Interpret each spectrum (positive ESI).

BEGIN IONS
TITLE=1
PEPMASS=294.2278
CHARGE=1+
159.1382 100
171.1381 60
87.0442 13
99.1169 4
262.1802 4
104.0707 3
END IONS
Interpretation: Likely formula C14H28O5 ([M+NH4]+, ion C14H32NO5+). tR 10.2 min.
Peaks: m/z 159.1382 C9H19O2+ loss of C5H13NO3 | m/z 99.1169 C7H15+ loss of C7H17NO5 | m/z 87.0442 C4H7O2+

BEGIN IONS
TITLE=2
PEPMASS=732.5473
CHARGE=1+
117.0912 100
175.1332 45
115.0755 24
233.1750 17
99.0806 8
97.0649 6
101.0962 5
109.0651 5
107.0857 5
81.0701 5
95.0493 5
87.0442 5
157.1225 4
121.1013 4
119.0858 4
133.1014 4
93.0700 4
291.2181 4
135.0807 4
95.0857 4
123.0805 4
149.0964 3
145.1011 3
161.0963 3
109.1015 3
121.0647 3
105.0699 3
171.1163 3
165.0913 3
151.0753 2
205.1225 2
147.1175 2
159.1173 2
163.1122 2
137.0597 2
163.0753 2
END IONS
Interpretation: Tentatively PPG (12), CC(O)COC(C)COC(C)COC(C)COC(C)COC(C)COC(C)COC(C)COC(C)COC(C)COC(C)COC(C)CO (C36H74O13, [M+NH4]+). Class: Organooxygen compounds. tR 10.0 min.
Peaks: m/z 233.1750 C12H25O4+ | m/z 175.1332 C9H19O3+ | m/z 157.1225 C9H17O2+ | m/z 117.0912 C6H13O2+ | m/z 115.0755 C6H11O2+ | m/z 109.0651 C7H9O+ | m/z 107.0857 C8H11+ | m/z 101.0962 C6H13O+ | m/z 99.0806 C6H11O+ | m/z 97.0649 C6H9O+ | m/z 95.0493 C6H7O+ | m/z 87.0442 C4H7O2+ | m/z 81.0701 C6H9+
Structure candidates for C36H74O13 [M+NH4]+, most likely first: PPG (12), CC(O)COC(C)COC(C)COC(C)COC(C)COC(C)COC(C)COC(C)COC(C)COC(C)COC(C)COC(C)CO, p=66% | OCCCOCCCOCCCOCCCOCCCOCCCOCCCOCCCOCCCOCCCOCCCOCCCO, p=5% | other, p=29%

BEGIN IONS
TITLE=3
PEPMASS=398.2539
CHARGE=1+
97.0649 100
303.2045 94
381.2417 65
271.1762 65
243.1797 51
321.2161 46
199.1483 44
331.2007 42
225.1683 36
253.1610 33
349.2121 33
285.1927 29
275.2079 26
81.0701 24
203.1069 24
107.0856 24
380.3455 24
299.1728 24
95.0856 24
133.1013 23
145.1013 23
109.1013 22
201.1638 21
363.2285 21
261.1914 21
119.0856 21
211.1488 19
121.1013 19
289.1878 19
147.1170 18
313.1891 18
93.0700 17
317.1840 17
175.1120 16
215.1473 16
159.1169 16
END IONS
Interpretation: Best ion formula, uncertain: C21H36NO6+. tR 10.1 min.
Peaks: m/z 313.1891 C16H27NO5+• | m/z 299.1728 C15H25NO5+• | m/z 211.1488 C16H19+ loss of C5H17NO6 | m/z 203.1069 C13H15O2+ loss of C8H21NO4 | m/z 201.1638 C15H21+ loss of C6H15NO6 | m/z 199.1483 C15H19+ loss of C6H17NO6 | m/z 175.1120 C12H15O+ | m/z 159.1169 C12H15+ | m/z 147.1170 C11H15+ | m/z 145.1013 C11H13+ | m/z 133.1013 C10H13+ | m/z 121.1013 C9H13+ | m/z 119.0856 C9H11+ | m/z 109.1013 C8H13+ | m/z 107.0856 C8H11+ | m/z 97.0649 C6H9O+ | m/z 95.0856 C7H11+ | m/z 93.0700 C7H9+ | m/z 81.0701 C6H9+

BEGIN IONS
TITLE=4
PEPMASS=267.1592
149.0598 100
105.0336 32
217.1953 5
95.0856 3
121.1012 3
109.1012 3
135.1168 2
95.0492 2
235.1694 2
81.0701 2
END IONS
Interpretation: Tentatively 2-(2-butoxyethoxy)ethyl benzoate, CCCCOCCOCCOC(=O)c1ccccc1 (C15H22O4, [M+H]+). Class: Benzene and substituted derivatives. tR 10.1 min.
Peaks: m/z 149.0598 C9H9O2+ loss of C6H14O2 | m/z 105.0336 C7H5O+ loss of C8H18O3
Structure candidates for C15H22O4 [M+H]+, most likely first: 2-(2-butoxyethoxy)ethyl benzoate, CCCCOCCOCCOC(=O)c1ccccc1, p=69% | other, p=31%

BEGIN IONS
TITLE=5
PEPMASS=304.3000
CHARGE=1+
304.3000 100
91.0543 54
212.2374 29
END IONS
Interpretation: Benzododecinium, CCCCCCCCCCCC[N+](C)(C)Cc1ccccc1 or a close isomer (C21H38N, [M]+). Class: Benzene and substituted derivatives. tR 9.8 min.
Peaks: m/z 304.3000 precursor | m/z 212.2374 C14H30N+ loss of C7H8 | m/z 91.0543 C7H7+
Structure candidates for C21H38N [M]+, most likely first: Benzododecinium, CCCCCCCCCCCC[N+](C)(C)Cc1ccccc1, p=97% | other, p=3%

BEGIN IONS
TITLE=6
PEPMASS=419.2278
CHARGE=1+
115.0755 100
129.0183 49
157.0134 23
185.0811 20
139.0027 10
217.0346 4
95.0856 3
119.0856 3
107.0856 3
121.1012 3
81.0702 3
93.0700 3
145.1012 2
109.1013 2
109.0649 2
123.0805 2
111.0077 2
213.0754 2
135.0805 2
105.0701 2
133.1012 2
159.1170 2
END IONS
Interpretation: Tentatively CCCCOC(=O)COC(=O)CC(O)(CC(=O)OCCCC)C(=O)OCCCC or a related isomer (C20H34O9, [M+H]+). Class: Carboxylic acids and derivatives. tR 10.1 min.
Peaks: m/z 185.0811 C9H13O4+ | m/z 157.0134 C6H5O5+ | m/z 129.0183 C5H5O4+ | m/z 115.0755 C6H11O2+

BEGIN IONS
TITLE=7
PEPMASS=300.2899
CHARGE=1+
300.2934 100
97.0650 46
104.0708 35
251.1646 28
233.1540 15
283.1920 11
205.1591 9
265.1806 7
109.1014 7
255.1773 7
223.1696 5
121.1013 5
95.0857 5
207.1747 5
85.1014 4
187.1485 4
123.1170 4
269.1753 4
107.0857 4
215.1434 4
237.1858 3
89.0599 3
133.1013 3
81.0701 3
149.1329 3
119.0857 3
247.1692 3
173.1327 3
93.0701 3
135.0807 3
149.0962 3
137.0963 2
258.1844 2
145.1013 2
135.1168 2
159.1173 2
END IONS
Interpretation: By mass alone: 104.0708 C4H10NO2+, 97.0650 C6H9O+, 95.0857 C7H11+, 93.0701 C7H9+, 89.0599 C4H9O2+, 85.1014 C6H13+, 81.0701 C6H9+. Formula: undetermined. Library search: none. tR 9.9 min.

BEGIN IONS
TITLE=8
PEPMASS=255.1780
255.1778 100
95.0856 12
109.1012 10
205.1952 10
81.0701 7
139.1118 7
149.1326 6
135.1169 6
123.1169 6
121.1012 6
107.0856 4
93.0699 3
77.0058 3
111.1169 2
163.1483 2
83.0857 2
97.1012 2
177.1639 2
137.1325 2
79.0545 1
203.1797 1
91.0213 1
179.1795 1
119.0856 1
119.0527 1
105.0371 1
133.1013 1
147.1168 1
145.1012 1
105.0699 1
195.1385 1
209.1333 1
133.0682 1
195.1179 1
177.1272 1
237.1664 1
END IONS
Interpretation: Best ion formula, uncertain: C15H27OS+. tR 10.1 min.
Peaks: m/z 255.1778 precursor | m/z 205.1952 C15H25+ loss of H2OS | m/z 203.1797 C15H23+ loss of H4OS | m/z 179.1795 C13H23+ loss of C2H4OS | m/z 177.1639 C13H21+ loss of C2H6OS | m/z 177.1272 C12H17O+ loss of C3H10S | m/z 163.1483 C12H19+ loss of C3H8OS | m/z 149.1326 C11H17+ loss of C4H10OS | m/z 147.1168 C11H15+ loss of C4H12OS | m/z 139.1118 C9H15O+ loss of C6H12S | m/z 137.1325 C10H17+ loss of C5H10OS | m/z 135.1169 C10H15+ loss of C5H12OS | m/z 133.1013 C10H13+ loss of C5H14OS | m/z 133.0682 C6H13OS+ loss of C9H14 | m/z 123.1169 C9H15+ loss of C6H12OS | m/z 121.1012 C9H13+ loss of C6H14OS | m/z 119.0856 C9H11+ loss of C6H16OS | m/z 119.0527 C5H11OS+ loss of C10H16 | m/z 111.1169 C8H15+ loss of C7H12OS | m/z 109.1012 C8H13+ loss of C7H14OS | m/z 107.0856 C8H11+ loss of C7H16OS | m/z 105.0699 C8H9+ loss of C7H18OS | m/z 105.0371 C4H9OS+ loss of C11H18 | m/z 97.1012 C7H13+ loss of C8H14OS | m/z 95.0856 C7H11+ loss of C8H16OS | m/z 93.0699 C7H9+ loss of C8H18OS | m/z 91.0213 C3H7OS+ loss of C12H20 | m/z 83.0857 C6H11+ loss of C9H16OS | m/z 81.0701 C6H9+ loss of C9H18OS | m/z 79.0545 C6H7+ loss of C9H20OS | m/z 77.0058 C2H5OS+ loss of C13H22

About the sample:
Source given for the study: environmental samples
Acquired on: Q Exactive
Preparation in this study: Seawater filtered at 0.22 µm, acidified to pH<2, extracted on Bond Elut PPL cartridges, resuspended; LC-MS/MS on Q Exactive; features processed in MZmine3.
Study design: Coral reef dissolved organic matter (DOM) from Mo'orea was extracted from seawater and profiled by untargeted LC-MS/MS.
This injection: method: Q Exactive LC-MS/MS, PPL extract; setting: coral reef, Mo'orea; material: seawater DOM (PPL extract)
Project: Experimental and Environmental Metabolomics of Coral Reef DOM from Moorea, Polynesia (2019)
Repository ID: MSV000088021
